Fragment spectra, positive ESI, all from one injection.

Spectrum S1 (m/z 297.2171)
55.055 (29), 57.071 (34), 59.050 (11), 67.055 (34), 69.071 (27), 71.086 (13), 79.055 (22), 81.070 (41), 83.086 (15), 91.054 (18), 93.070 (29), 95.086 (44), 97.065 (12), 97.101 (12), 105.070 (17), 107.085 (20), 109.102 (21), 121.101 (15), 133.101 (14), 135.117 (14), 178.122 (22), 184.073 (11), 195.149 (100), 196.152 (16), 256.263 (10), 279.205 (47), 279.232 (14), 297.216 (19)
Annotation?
Tentative composition C16H29N2O3+. This ion alone may not settle the call. (p = 0.70). Eluted at 2.6 min.
Peaks: m/z 55.055 C4H7+ | m/z 57.071 C4H9+ | m/z 59.050 C3H7O+ | m/z 67.055 C5H7+ | m/z 69.071 C5H9+ | m/z 71.086 C5H11+ | m/z 79.055 C6H7+ | m/z 81.070 C6H9+ | m/z 83.086 C6H11+ | m/z 91.054 C7H7+ | m/z 93.070 C7H9+ | m/z 95.086 C7H11+ | m/z 97.065 C6H9O+ | m/z 97.101 C7H13+ | m/z 105.070 C8H9+ | m/z 107.085 C8H11+ | m/z 109.102 C8H13+ | m/z 121.101 C9H13+ | m/z 133.101 C10H13+ | m/z 135.117 C10H15+ | m/z 178.122 C11H16NO+ | m/z 195.149 C11H19N2O+ | m/z 297.216 C16H29N2O3+ precursor

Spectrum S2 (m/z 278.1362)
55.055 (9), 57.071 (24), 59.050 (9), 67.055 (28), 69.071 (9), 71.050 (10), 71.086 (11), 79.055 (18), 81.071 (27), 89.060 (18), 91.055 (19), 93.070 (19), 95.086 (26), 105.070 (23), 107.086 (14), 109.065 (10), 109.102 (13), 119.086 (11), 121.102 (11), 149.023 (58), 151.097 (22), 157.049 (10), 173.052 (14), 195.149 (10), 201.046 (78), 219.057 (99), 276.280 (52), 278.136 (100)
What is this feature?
Tentative composition C13H21NNaO4+. This ion alone may not settle the call. (p = 0.67). Eluted at 2.6 min.
Peaks: m/z 55.055 C4H7+ | m/z 57.071 C4H9+ | m/z 59.050 C3H7O+ | m/z 67.055 C5H7+ | m/z 69.071 C5H9+ | m/z 71.050 C4H7O+ | m/z 71.086 C5H11+ | m/z 79.055 C6H7+ | m/z 81.071 C6H9+ | m/z 89.060 C4H9O2+ | m/z 91.055 C7H7+ | m/z 93.070 C7H9+ | m/z 95.086 C7H11+ | m/z 105.070 C8H9+ | m/z 107.086 C8H11+ | m/z 109.065 C7H9O+ | m/z 109.102 C8H13+ | m/z 119.086 C9H11+ | m/z 121.102 C9H13+ | m/z 149.023 C8H5O3+ | m/z 151.097 C6H15O4+ | m/z 157.049 C7H9O4+ | m/z 278.136 C13H21NNaO4+ precursor

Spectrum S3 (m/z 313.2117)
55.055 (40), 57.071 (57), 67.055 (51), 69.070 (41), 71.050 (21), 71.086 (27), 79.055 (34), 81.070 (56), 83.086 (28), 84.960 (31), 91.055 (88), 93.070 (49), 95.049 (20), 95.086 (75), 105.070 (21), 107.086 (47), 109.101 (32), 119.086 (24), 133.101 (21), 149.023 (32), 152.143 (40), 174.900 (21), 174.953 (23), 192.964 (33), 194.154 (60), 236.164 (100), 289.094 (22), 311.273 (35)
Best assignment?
By mass alone: 133.101 C10H13+, 119.086 C9H11+, 109.101 C8H13+, 107.086 C8H11+, 105.070 C8H9+, 95.086 C7H11+, 95.049 C6H7O+, 93.070 C7H9+, 91.055 C7H7+, 83.086 C6H11+, 81.070 C6H9+, 79.055 C6H7+, 71.086 C5H11+, 71.050 C4H7O+, 69.070 C5H9+, 67.055 C5H7+, 57.071 C4H9+, 55.055 C4H7+. Possible markers: 91.055 (benzyl or tropylium). No confident formula. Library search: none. Eluted at 2.7 min.

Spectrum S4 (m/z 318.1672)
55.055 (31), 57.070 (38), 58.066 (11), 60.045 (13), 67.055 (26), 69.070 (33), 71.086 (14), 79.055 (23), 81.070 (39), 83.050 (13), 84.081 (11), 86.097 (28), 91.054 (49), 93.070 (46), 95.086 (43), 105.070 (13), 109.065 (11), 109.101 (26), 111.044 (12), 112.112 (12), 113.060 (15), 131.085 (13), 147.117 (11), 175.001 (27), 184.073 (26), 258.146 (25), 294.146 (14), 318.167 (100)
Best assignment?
Losses from the precursor: C2H4O2 to 258.146. By mass alone: 147.117 C11H15+, 131.085 C10H11+, 112.112 C7H14N+, 111.044 C6H7O2+, 109.101 C8H13+, 109.065 C7H9O+, 105.070 C8H9+, 95.086 C7H11+, 93.070 C7H9+, 91.054 C7H7+, 86.097 C5H12N+, 84.081 C5H10N+, 83.050 C5H7O+, 81.070 C6H9+, 79.055 C6H7+, 71.086 C5H11+, 69.070 C5H9+, 67.055 C5H7+, 60.045 C2H6NO+, 58.066 C3H8N+, 57.070 C4H9+, 55.055 C4H7+. Possible markers: 91.054 (benzyl or tropylium), 84.081 (lysine or pipecolate immonium). No confident formula. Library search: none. Eluted at 2.7 min.

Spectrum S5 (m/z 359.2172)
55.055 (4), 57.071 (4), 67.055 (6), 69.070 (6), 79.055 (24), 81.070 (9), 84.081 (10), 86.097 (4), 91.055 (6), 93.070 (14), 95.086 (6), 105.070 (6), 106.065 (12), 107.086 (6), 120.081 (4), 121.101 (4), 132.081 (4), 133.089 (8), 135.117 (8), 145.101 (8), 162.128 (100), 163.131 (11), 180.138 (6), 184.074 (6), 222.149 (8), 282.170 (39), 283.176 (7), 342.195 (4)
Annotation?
Likely formula C17H27NO6 ([M+NH4]+, ion C17H31N2O6+). (p = 0.74). Eluted at 2.7 min.
Peaks: m/z 57.071 C4H9+ | m/z 67.055 C5H7+ | m/z 69.070 C5H9+ | m/z 79.055 C6H7+ | m/z 81.070 C6H9+ | m/z 84.081 C5H10N+ | m/z 91.055 C7H7+ | m/z 93.070 C7H9+ | m/z 95.086 C7H11+ | m/z 105.070 C8H9+ | m/z 106.065 C7H8N+ | m/z 107.086 C8H11+ | m/z 121.101 C9H13+ | m/z 135.117 C10H15+ | m/z 145.101 C11H13+ | m/z 162.128 C11H16N+ | m/z 222.149 C13H20NO2+ | m/z 282.170 C15H24NO4+ loss of C2H7NO2

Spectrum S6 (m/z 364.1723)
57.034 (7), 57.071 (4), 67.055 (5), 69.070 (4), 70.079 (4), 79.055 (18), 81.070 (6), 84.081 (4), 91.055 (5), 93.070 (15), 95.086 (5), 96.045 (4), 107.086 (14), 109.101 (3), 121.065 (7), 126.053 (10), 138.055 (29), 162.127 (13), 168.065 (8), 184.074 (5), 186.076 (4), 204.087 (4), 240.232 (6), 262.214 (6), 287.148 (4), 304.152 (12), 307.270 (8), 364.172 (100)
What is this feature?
Tentative composition C17H27NNaO6+. This ion alone may not settle the call. (p = 0.72). Eluted at 2.7 min.
Peaks: m/z 57.034 C3H5O+ | m/z 57.071 C4H9+ | m/z 67.055 C5H7+ | m/z 69.070 C5H9+ | m/z 79.055 C6H7+ | m/z 81.070 C6H9+ | m/z 84.081 C5H10N+ | m/z 91.055 C7H7+ | m/z 93.070 C7H9+ | m/z 95.086 C7H11+ | m/z 96.045 C5H6NO+ | m/z 107.086 C8H11+ | m/z 109.101 C8H13+ | m/z 121.065 C8H9O+ | m/z 126.053 C4H9NNaO2+ | m/z 138.055 C7H8NO2+ | m/z 162.127 C11H16N+ | m/z 168.065 C8H10NO3+ | m/z 184.074 C10H11NNaO+ | m/z 186.076 C8H12NO4+ | m/z 204.087 C8H14NO5+ | m/z 287.148 C12H24NaO6+ loss of C5H3N | m/z 304.152 C15H23NNaO4+ loss of C2H4O2 | m/z 364.172 C17H27NNaO6+ precursor

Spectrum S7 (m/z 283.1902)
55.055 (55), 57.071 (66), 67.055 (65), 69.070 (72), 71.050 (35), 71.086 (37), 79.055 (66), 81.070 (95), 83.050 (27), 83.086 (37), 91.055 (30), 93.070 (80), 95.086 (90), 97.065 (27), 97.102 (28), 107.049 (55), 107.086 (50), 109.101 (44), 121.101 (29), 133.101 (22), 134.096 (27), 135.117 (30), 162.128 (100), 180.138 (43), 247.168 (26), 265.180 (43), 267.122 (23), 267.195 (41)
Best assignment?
Losses from the precursor: H2O to 265.180. By mass alone: 162.128 C11H16N+, 135.117 C10H15+, 134.096 C9H12N+, 133.101 C10H13+, 121.101 C9H13+, 109.101 C8H13+, 107.086 C8H11+, 107.049 C7H7O+, 97.102 C7H13+, 97.065 C6H9O+, 95.086 C7H11+, 93.070 C7H9+, 91.055 C7H7+, 83.086 C6H11+, 83.050 C5H7O+, 81.070 C6H9+, 79.055 C6H7+, 71.086 C5H11+, 71.050 C4H7O+, 69.070 C5H9+, 67.055 C5H7+, 57.071 C4H9+, 55.055 C4H7+. Possible markers: 91.055 (benzyl or tropylium). No confident formula. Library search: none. Eluted at 2.7 min.

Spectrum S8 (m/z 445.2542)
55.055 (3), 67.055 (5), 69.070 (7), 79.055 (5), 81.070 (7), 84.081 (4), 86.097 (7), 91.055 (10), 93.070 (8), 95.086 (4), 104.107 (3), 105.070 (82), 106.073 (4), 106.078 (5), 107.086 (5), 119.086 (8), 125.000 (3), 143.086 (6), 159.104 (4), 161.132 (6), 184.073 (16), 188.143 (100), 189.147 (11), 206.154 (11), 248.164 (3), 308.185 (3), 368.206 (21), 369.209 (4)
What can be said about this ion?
By mass alone: 143.086 C11H11+, 119.086 C9H11+, 107.086 C8H11+, 105.070 C8H9+, 93.070 C7H9+, 91.055 C7H7+, 86.097 C5H12N+, 81.070 C6H9+, 69.070 C5H9+, 67.055 C5H7+. No confident formula. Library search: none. Eluted at 2.7 min.

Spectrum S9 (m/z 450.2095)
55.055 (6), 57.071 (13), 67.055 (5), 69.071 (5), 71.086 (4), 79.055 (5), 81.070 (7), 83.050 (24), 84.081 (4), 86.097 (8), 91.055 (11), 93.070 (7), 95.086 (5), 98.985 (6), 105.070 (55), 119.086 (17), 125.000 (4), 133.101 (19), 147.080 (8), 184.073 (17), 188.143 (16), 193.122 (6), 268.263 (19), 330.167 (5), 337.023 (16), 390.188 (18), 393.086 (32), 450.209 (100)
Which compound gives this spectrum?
By mass alone: 133.101 C10H13+, 119.086 C9H11+, 105.070 C8H9+, 95.086 C7H11+, 93.070 C7H9+, 91.055 C7H7+, 86.097 C5H12N+, 84.081 C5H10N+, 83.050 C5H7O+, 81.070 C6H9+, 79.055 C6H7+, 71.086 C5H11+, 69.071 C5H9+, 67.055 C5H7+, 57.071 C4H9+, 55.055 C4H7+. Possible markers: 91.055 (benzyl or tropylium). No confident formula. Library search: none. Eluted at 2.7 min.

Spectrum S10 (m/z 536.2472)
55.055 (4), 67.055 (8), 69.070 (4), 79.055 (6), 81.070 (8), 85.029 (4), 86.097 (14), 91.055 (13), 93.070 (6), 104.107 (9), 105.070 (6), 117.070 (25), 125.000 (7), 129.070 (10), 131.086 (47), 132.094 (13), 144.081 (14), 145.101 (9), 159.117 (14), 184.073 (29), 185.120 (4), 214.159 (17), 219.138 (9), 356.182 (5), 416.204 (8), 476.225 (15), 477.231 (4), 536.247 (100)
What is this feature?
By mass alone: 159.117 C12H15+, 145.101 C11H13+, 144.081 C10H10N+, 131.086 C10H11+, 129.070 C10H9+, 117.070 C9H9+, 105.070 C8H9+, 104.107 C5H14NO+, 93.070 C7H9+, 91.055 C7H7+, 86.097 C5H12N+, 85.029 C4H5O2+, 81.070 C6H9+, 79.055 C6H7+, 69.070 C5H9+, 67.055 C5H7+, 55.055 C4H7+. Possible markers: 104.107 (choline), 91.055 (benzyl or tropylium). Tentative formulas, best first: C25H39NNaO10+ (100% of fragment height). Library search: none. Eluted at 2.7 min.

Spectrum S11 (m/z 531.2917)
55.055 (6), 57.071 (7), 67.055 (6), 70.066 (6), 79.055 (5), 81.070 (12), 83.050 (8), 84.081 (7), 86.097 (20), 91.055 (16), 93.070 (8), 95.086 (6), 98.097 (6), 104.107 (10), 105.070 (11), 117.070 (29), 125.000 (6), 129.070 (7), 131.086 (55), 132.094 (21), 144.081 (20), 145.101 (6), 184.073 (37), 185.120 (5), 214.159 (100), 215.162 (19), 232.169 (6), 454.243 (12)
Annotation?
By mass alone: 145.101 C11H13+, 144.081 C10H10N+, 131.086 C10H11+, 129.070 C10H9+, 117.070 C9H9+, 105.070 C8H9+, 104.107 C5H14NO+, 98.097 C6H12N+, 95.086 C7H11+, 93.070 C7H9+, 91.055 C7H7+, 86.097 C5H12N+, 84.081 C5H10N+, 83.050 C5H7O+, 81.070 C6H9+, 70.066 C4H8N+, 67.055 C5H7+, 57.071 C4H9+, 55.055 C4H7+. Possible markers: 91.055 (benzyl or tropylium). No confident formula. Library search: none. Eluted at 2.8 min.

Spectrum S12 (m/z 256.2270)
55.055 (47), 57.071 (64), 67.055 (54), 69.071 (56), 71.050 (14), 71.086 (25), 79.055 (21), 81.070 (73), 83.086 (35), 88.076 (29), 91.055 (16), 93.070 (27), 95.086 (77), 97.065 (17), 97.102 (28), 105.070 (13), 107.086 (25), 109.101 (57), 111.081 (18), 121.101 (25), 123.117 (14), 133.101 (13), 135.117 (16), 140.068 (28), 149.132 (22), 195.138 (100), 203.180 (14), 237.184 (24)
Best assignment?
Tentative composition C15H30NO2+. (p = 0.90). Eluted at 2.8 min.
Peaks: m/z 55.055 C4H7+ | m/z 57.071 C4H9+ | m/z 67.055 C5H7+ | m/z 69.071 C5H9+ | m/z 71.050 C4H7O+ | m/z 71.086 C5H11+ | m/z 79.055 C6H7+ | m/z 81.070 C6H9+ | m/z 83.086 C6H11+ | m/z 91.055 C7H7+ | m/z 93.070 C7H9+ | m/z 95.086 C7H11+ | m/z 97.065 C6H9O+ | m/z 97.102 C7H13+ | m/z 105.070 C8H9+ | m/z 107.086 C8H11+ | m/z 109.101 C8H13+ | m/z 111.081 C7H11O+ | m/z 121.101 C9H13+ | m/z 123.117 C9H15+ | m/z 133.101 C10H13+ | m/z 135.117 C10H15+ | m/z 203.180 C15H23+ loss of 2 H2O + NH3

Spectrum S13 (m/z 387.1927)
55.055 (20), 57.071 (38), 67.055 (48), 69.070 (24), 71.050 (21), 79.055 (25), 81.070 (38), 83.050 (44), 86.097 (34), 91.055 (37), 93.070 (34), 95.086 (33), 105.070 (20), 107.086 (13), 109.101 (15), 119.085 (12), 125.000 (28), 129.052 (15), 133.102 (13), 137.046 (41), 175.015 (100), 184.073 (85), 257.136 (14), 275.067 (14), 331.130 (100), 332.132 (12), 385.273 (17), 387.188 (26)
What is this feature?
Losses from the precursor: C4H8 to 331.130. By mass alone: 133.102 C10H13+, 119.085 C9H11+, 109.101 C8H13+, 107.086 C8H11+, 105.070 C8H9+, 95.086 C7H11+, 93.070 C7H9+, 91.055 C7H7+, 86.097 C5H12N+, 83.050 C5H7O+, 81.070 C6H9+, 79.055 C6H7+, 71.050 C4H7O+, 69.070 C5H9+, 67.055 C5H7+, 57.071 C4H9+, 55.055 C4H7+. Possible markers: 91.055 (benzyl or tropylium). No confident formula. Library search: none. Eluted at 2.8 min.

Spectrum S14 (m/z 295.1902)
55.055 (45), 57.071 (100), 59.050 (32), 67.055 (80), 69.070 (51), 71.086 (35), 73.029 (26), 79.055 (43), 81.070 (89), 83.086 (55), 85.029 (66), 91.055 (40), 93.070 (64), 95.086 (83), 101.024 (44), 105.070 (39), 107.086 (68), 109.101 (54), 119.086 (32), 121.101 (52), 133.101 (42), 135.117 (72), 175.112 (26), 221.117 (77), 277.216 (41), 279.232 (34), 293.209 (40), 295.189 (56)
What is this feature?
By mass alone: 135.117 C10H15+, 133.101 C10H13+, 121.101 C9H13+, 119.086 C9H11+, 109.101 C8H13+, 107.086 C8H11+, 105.070 C8H9+, 101.024 C4H5O3+, 95.086 C7H11+, 93.070 C7H9+, 91.055 C7H7+, 85.029 C4H5O2+, 83.086 C6H11+, 81.070 C6H9+, 79.055 C6H7+, 73.029 C3H5O2+, 71.086 C5H11+, 69.070 C5H9+, 67.055 C5H7+, 59.050 C3H7O+, 57.071 C4H9+, 55.055 C4H7+. Possible markers: 91.055 (benzyl or tropylium). No confident formula. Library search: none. Eluted at 2.8 min.

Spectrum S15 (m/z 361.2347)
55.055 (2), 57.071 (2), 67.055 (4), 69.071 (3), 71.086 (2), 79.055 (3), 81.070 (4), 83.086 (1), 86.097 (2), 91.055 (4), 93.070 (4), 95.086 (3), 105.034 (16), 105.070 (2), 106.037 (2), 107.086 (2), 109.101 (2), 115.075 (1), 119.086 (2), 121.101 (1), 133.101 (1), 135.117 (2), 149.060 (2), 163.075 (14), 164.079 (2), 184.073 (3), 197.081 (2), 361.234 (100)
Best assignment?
By mass alone: 135.117 C10H15+, 133.101 C10H13+, 121.101 C9H13+, 119.086 C9H11+, 109.101 C8H13+, 107.086 C8H11+, 105.070 C8H9+, 95.086 C7H11+, 93.070 C7H9+, 91.055 C7H7+, 86.097 C5H12N+, 83.086 C6H11+, 81.070 C6H9+, 79.055 C6H7+, 71.086 C5H11+, 69.071 C5H9+, 67.055 C5H7+, 57.071 C4H9+, 55.055 C4H7+. Possible markers: 91.055 (benzyl or tropylium). No confident formula. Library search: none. Eluted at 2.9 min.

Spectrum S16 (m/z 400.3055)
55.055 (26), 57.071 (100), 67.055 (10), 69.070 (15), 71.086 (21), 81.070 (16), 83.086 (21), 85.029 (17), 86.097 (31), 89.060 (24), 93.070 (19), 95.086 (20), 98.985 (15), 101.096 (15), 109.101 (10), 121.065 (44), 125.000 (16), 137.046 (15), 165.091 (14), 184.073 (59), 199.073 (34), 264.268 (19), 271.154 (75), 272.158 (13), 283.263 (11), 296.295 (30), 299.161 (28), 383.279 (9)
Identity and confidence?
By mass alone: 137.046 C5H5N4O+, 121.065 C8H9O+, 109.101 C8H13+, 101.096 C6H13O+, 95.086 C7H11+, 93.070 C7H9+, 89.060 C4H9O2+, 86.097 C5H12N+, 85.029 C4H5O2+, 83.086 C6H11+, 81.070 C6H9+, 71.086 C5H11+, 69.070 C5H9+, 67.055 C5H7+, 57.071 C4H9+, 55.055 C4H7+. Possible markers: 89.060 (polyethylene glycol unit). No confident formula. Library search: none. Eluted at 2.9 min.

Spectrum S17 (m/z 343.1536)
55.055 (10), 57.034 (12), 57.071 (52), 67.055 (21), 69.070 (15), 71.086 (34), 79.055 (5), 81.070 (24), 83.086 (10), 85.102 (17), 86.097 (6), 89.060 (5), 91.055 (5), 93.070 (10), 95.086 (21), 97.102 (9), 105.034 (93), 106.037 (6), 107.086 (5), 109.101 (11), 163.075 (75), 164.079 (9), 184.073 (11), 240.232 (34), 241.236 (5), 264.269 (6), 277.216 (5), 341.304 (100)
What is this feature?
Likely formula C20H22O5 ([M+H]+, ion C20H23O5+). (p = 0.74). Eluted at 3.0 min.
Peaks: m/z 55.055 C4H7+ | m/z 57.034 C3H5O+ | m/z 57.071 C4H9+ | m/z 67.055 C5H7+ | m/z 69.070 C5H9+ | m/z 71.086 C5H11+ | m/z 79.055 C6H7+ | m/z 81.070 C6H9+ | m/z 83.086 C6H11+ | m/z 85.102 C6H13+ | m/z 91.055 C7H7+ | m/z 93.070 C7H9+ | m/z 95.086 C7H11+ | m/z 97.102 C7H13+ | m/z 105.034 C7H5O+ | m/z 107.086 C8H11+ | m/z 109.101 C8H13+ | m/z 163.075 C10H11O2+ | m/z 184.073 C9H12O4+•

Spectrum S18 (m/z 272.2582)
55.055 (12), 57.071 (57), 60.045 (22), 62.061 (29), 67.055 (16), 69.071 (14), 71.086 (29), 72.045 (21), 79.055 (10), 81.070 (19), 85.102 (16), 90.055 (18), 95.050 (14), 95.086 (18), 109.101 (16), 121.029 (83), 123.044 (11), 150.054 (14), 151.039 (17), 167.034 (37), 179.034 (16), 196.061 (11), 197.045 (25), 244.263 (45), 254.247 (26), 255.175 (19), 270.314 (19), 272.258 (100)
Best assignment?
Tentative composition C16H34NO2+. This ion alone may not settle the call. (p = 0.79). Eluted at 3.0 min.
Peaks: m/z 55.055 C4H7+ | m/z 57.071 C4H9+ | m/z 60.045 C2H6NO+ | m/z 62.061 C2H8NO+ | m/z 67.055 C5H7+ | m/z 69.071 C5H9+ | m/z 71.086 C5H11+ | m/z 72.045 C3H6NO+ | m/z 79.055 C6H7+ | m/z 81.070 C6H9+ | m/z 85.102 C6H13+ | m/z 90.055 C3H8NO2+ | m/z 95.050 C6H7O+ | m/z 95.086 C7H11+ | m/z 109.101 C8H13+ | m/z 244.263 C15H34NO+ loss of CO | m/z 272.258 C16H34NO2+ precursor

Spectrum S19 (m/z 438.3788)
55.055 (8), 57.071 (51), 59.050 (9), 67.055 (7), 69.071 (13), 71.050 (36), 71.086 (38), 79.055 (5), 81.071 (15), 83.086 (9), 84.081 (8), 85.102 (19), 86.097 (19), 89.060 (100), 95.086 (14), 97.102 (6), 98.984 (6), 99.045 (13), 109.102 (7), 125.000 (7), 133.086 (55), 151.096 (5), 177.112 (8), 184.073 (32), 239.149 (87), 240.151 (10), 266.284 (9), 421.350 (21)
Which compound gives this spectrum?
By mass alone: 109.102 C8H13+, 99.045 C5H7O2+, 97.102 C7H13+, 95.086 C7H11+, 89.060 C4H9O2+, 86.097 C5H12N+, 85.102 C6H13+, 84.081 C5H10N+, 83.086 C6H11+, 81.071 C6H9+, 71.086 C5H11+, 71.050 C4H7O+, 69.071 C5H9+, 67.055 C5H7+, 59.050 C3H7O+, 57.071 C4H9+, 55.055 C4H7+. Possible markers: 89.060 (polyethylene glycol unit). No confident formula. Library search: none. Eluted at 3.1 min.

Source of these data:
Species: Mus musculus
MS platform: Q Exactive
Method: C8 column, positive mode, Q Exactive
Extract: methanol-water (1:1)
Material: heart slices
Latitude and longitude as deposited: 35.19 N, 97.44 W
Data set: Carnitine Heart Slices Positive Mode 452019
